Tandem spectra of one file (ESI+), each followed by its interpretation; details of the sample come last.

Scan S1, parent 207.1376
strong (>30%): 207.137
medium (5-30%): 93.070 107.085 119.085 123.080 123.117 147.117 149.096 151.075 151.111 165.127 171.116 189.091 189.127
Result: Composition C13H19O2+; not identified further. Confidence 1.00. Retention time: 501 s.
Peak formulas, by exact mass: 93.070 = C7H9+; 107.085 = C8H11+; 119.085 = C9H11+; 123.080 = C8H11O+; 123.117 = C9H15+; 147.117 = C11H15+; 149.096 = C10H13O+; 151.075 = C9H11O2+; 151.111 = C10H15O+; 165.127 = C11H17O+; 171.116 = C13H15+; 189.127 = C13H17O+; 207.137 = C13H19O2+ precursor

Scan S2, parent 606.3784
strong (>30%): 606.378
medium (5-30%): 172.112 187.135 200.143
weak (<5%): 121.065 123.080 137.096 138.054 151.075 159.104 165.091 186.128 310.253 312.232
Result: Ranked ion formulas (unconfirmed): C37H52NO6+ (97% of fragment height). If C37H52NO6+: main product ions: 312.232 C21H30NO+, 310.253 C22H32N+, 200.143 C14H18N+, 186.128 C13H16N+, 172.112 C12H14N+, 165.091 C10H13O2+, 151.075 C9H11O2+, 138.054 C7H8NO2+, 137.096 C9H13O+, 123.080 C8H11O+, 121.065 C8H9O+. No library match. Retention time: 502 s.

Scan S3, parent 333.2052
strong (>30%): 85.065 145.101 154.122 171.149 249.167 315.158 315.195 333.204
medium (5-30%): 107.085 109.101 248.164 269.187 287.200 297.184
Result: Likely formula C20H28O4 ([M+H]+, ion C20H29O4+). Confidence 0.84. Retention time: 503 s.
Peak formulas, by exact mass: 85.065 = C5H9O+; 107.085 = C8H11+; 109.101 = C8H13+; 287.200 = C19H27O2+; 297.184 = C20H25O2+; 315.195 = C20H27O3+; 333.204 = C20H29O4+ precursor

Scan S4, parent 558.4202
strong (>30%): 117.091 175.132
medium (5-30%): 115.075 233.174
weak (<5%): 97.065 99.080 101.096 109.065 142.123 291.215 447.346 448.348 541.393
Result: [M+NH4]+ of C27H56O10; best candidate, uncertain: PPG (9), CC(O)COC(C)COC(C)COC(C)COC(C)COC(C)COC(C)COC(C)COC(C)CO. Likely class: Organooxygen compounds. Confidence 0.67. Retention time: 503 s.
Peak formulas, by exact mass: 101.096 = C6H13O+; 115.075 = C6H11O2+; 117.091 = C6H13O2+; 175.132 = C9H19O3+; 233.174 = C12H25O4+
Ranked candidates for C27H56O10 [M+NH4]+: PPG (9), CC(O)COC(C)COC(C)COC(C)COC(C)COC(C)COC(C)COC(C)COC(C)CO: 67%; other: 33%

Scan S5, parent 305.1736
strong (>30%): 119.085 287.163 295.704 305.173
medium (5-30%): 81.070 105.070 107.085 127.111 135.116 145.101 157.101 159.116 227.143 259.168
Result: Composition C18H25O4+; not identified further. Confidence 1.00. Retention time: 504 s.
Peak formulas, by exact mass: 81.070 = C6H9+; 105.070 = C8H9+; 107.085 = C8H11+; 119.085 = C9H11+; 127.111 = C8H15O+; 135.116 = C10H15+; 157.101 = C12H13+; 159.116 = C12H15+; 227.143 = C16H19O+; 259.168 = C17H23O2+; 287.163 = C18H23O3+; 305.173 = C18H25O4+ precursor

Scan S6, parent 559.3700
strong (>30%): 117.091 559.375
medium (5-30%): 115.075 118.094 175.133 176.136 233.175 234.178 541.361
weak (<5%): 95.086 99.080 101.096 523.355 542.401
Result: Small ions: 117.091 C6H13O2+, 115.075 C6H11O2+, 101.096 C6H13O+, 99.080 C6H11O+. No confident formula. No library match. Retention time: 505 s.

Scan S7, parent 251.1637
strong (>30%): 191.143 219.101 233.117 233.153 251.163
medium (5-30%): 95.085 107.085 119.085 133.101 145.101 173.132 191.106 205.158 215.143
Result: Likely formula C15H22O3 ([M+H]+, ion C15H23O3+). Confidence 0.89. Retention time: 508 s.
Peak formulas, by exact mass: 95.085 = C7H11+; 107.085 = C8H11+; 119.085 = C9H11+; 173.132 = C13H17+; 191.106 = C12H15O2+; 191.143 = C13H19O+; 205.158 = C14H21O+; 215.143 = C15H19O+; 233.153 = C15H21O2+; 251.163 = C15H23O3+ precursor

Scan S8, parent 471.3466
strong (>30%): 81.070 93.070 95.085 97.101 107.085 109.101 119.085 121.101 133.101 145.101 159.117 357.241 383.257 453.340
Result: Likely formula C30H46O4 ([M+H]+, ion C30H47O4+). Confidence 0.79. Retention time: 509 s.
Peak formulas, by exact mass: 81.070 = C6H9+; 93.070 = C7H9+; 95.085 = C7H11+; 97.101 = C7H13+; 107.085 = C8H11+; 109.101 = C8H13+; 119.085 = C9H11+; 159.117 = C12H15+; 357.241 = C23H33O3+; 383.257 = C25H35O3+

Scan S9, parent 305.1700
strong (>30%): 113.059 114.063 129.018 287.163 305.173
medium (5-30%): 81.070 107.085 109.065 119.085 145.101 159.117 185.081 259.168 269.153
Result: Small ions: 159.117 C12H15+, 119.085 C9H11+, 113.059 C6H9O2+, 109.065 C7H9O+, 107.085 C8H11+, 81.070 C6H9+. No confident formula. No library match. Retention time: 510 s.

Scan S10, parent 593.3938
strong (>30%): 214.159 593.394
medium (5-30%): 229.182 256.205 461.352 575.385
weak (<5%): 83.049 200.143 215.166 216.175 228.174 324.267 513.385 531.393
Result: Precursor loses H2O to 575.385, C5H8O4 to 461.352. Ranked ion formulas (unconfirmed): C36H53N2O5+ (100% of fragment height). If C36H53N2O5+: fragment formulas: 575.385 C36H51N2O4+, 531.393 C35H51N2O2+, 513.385 C35H49N2O+, 461.352 C31H45N2O+, 324.267 C23H34N+, 256.205 C18H26N+, 228.174 C16H22N+, 216.175 C15H22N+, 214.159 C15H20N+, 200.143 C14H18N+, 83.049 C5H7O+. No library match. Retention time: 512 s.

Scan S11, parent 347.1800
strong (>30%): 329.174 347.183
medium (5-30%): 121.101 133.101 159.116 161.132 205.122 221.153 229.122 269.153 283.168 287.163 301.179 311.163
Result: Small ions: 161.132 C12H17+, 159.116 C12H15+. No confident formula. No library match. Retention time: 513 s.

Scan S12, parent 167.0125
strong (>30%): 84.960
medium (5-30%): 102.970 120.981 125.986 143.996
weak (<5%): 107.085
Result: Likely inorganic or metal-containing ion. Confidence 0.80. Retention time: 515 s.

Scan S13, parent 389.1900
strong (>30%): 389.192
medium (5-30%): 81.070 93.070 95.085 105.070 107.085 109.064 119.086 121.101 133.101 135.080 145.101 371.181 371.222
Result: Best ion formula, uncertain: C20H30NaO6+. Confidence 0.78. Retention time: 515 s.
Peak formulas, by exact mass: 81.070 = C6H9+; 93.070 = C7H9+; 95.085 = C7H11+; 105.070 = C8H9+; 107.085 = C8H11+; 109.064 = C7H9O+; 119.086 = C9H11+; 135.080 = C9H11O+; 371.181 = C20H28NaO5+; 389.192 = C20H30NaO6+ precursor

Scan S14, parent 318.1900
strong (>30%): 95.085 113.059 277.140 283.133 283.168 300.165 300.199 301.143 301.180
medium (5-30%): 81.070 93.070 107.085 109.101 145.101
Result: Composition C15H28NO6+; not identified further. A better scan would help confirm this. Retention time: 516 s.

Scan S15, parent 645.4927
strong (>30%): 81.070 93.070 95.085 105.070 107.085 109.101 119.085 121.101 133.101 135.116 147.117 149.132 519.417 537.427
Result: Best ion formula, uncertain: C36H69O9+. This ion alone may not settle the call. Confidence 0.56. Retention time: 516 s.
Peak formulas, by exact mass: 81.070 = C6H9+; 93.070 = C7H9+; 95.085 = C7H11+; 105.070 = C8H9+; 107.085 = C8H11+; 109.101 = C8H13+; 119.085 = C9H11+; 135.116 = C10H15+; 147.117 = C11H15+; 149.132 = C11H17+

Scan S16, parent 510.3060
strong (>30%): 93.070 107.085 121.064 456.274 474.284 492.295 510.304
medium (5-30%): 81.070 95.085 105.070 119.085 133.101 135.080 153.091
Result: Likely formula C27H43NO8 ([M+H]+, ion C27H44NO8+). Confidence 0.73. Retention time: 518 s.
Peak formulas, by exact mass: 81.070 = C6H9+; 93.070 = C7H9+; 95.085 = C7H11+; 105.070 = C8H9+; 107.085 = C8H11+; 119.085 = C9H11+; 121.064 = C8H9O+; 135.080 = C9H11O+; 153.091 = C9H13O2+; 456.274 = C27H38NO5+; 474.284 = C27H40NO6+; 492.295 = C27H42NO7+; 510.304 = C27H44NO8+ precursor

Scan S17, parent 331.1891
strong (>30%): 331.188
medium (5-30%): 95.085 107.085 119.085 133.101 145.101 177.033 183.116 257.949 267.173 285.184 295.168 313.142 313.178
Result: Composition C20H27O4+; not identified further. Confidence 1.00. Retention time: 519 s.
Peak formulas, by exact mass: 95.085 = C7H11+; 107.085 = C8H11+; 119.085 = C9H11+; 183.116 = C14H15+; 267.173 = C19H23O+; 285.184 = C19H25O2+; 295.168 = C20H23O2+; 313.178 = C20H25O3+; 331.188 = C20H27O4+ precursor

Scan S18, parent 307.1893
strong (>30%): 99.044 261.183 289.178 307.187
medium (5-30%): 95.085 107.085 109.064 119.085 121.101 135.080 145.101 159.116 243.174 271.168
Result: Precursor loses H2O to 289.178, 2 H2O to 271.168, CH2O2 to 261.183, CH2O2 + H2O to 243.174. Small ions: 159.116 C12H15+, 135.080 C9H11O+, 119.085 C9H11+, 109.064 C7H9O+, 107.085 C8H11+, 99.044 C5H7O2+, 95.085 C7H11+. No confident formula. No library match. Retention time: 520 s.

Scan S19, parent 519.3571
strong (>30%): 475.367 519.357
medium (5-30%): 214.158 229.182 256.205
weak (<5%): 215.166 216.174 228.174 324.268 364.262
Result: Likely formula C33H46N2O3 ([M+H]+, ion C33H47N2O3+). Confidence 0.73. Retention time: 527 s.
Peak formulas, by exact mass: 214.158 = C15H20N+; 229.182 = C16H23N+•; 256.205 = C18H26N+; 475.367 = C32H47N2O+; 519.357 = C33H47N2O3+ precursor

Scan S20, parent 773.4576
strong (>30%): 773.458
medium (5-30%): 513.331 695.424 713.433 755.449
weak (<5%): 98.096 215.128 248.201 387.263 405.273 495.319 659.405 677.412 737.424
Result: Precursor loses H2O to 755.449. Small ions: 98.096 C6H12N+. No confident formula. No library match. Retention time: 530 s.

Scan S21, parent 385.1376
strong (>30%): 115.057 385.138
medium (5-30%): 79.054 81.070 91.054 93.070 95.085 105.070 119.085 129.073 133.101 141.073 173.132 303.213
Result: Small ions: 173.132 C13H17+, 119.085 C9H11+, 105.070 C8H9+, 95.085 C7H11+, 93.070 C7H9+, 91.054 C7H7+, 81.070 C6H9+, 79.054 C6H7+. Ranked ion formulas (unconfirmed): C23H26ClOS+ (92% of fragment height). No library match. Retention time: 530 s.

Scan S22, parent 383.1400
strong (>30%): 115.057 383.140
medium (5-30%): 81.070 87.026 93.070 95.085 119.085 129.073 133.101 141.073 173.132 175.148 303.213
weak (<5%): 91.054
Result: Small ions: 173.132 C13H17+, 119.085 C9H11+, 95.085 C7H11+, 93.070 C7H9+, 81.070 C6H9+. No confident formula. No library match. Retention time: 530 s.

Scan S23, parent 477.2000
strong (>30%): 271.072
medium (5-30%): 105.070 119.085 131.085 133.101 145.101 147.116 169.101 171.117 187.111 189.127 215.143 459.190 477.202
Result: Precursor loses H2O to 459.190. Small ions: 171.117 C13H15+, 169.101 C13H13+, 147.116 C11H15+, 131.085 C10H11+, 119.085 C9H11+, 105.070 C8H9+. Ranked ion formulas (unconfirmed): C19H33N4O8S+ (100% of fragment height). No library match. Retention time: 532 s.

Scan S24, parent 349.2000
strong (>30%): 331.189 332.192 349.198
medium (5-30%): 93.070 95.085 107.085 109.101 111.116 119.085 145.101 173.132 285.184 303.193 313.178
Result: Likely formula C20H28O5 ([M+H]+, ion C20H29O5+). Confidence 0.83. Retention time: 534 s.
Peak formulas, by exact mass: 93.070 = C7H9+; 95.085 = C7H11+; 107.085 = C8H11+; 109.101 = C8H13+; 111.116 = C8H15+; 119.085 = C9H11+; 173.132 = C13H17+; 285.184 = C19H25O2+; 303.193 = C19H27O3+; 313.178 = C20H25O3+; 331.189 = C20H27O4+; 349.198 = C20H29O5+ precursor

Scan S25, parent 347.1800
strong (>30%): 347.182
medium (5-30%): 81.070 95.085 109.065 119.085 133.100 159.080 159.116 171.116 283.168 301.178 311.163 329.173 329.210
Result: Small ions: 171.116 C13H15+, 159.116 C12H15+, 119.085 C9H11+, 109.065 C7H9O+, 95.085 C7H11+, 81.070 C6H9+. No confident formula. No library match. Retention time: 534 s.

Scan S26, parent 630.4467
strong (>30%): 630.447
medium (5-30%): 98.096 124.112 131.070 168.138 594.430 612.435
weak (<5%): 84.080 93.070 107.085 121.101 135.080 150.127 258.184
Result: Likely formula C36H59N3O6 ([M+H]+, ion C36H60N3O6+). Confidence 0.84. Retention time: 536 s.
Peak formulas, by exact mass: 84.080 = C5H10N+; 93.070 = C7H9+; 98.096 = C6H12N+; 107.085 = C8H11+; 124.112 = C8H14N+; 131.070 = C6H11O3+; 135.080 = C9H11O+; 150.127 = C10H16N+; 168.138 = C10H18NO+; 258.184 = C17H24NO+; 612.435 = C36H58N3O5+; 630.447 = C36H60N3O6+ precursor

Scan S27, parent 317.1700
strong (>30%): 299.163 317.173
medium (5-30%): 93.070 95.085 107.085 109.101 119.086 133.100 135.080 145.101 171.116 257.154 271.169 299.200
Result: Small ions: 135.080 C9H11O+, 119.086 C9H11+, 109.101 C8H13+, 107.085 C8H11+, 95.085 C7H11+, 93.070 C7H9+. No confident formula. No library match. Retention time: 536 s.

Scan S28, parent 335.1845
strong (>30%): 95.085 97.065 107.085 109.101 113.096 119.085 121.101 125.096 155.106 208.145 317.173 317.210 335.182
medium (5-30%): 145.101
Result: Precursor loses H2O to 317.173. Small ions: 155.106 C9H15O2+, 125.096 C8H13O+, 119.085 C9H11+, 113.096 C7H13O+, 109.101 C8H13+, 107.085 C8H11+, 97.065 C6H9O+, 95.085 C7H11+. No confident formula. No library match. Retention time: 537 s.

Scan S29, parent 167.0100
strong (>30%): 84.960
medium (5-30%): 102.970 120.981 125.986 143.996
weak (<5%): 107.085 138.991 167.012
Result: Likely calcium adduct ion: CaC3H8N2O2Na+. Confidence 0.86. Retention time: 539 s.
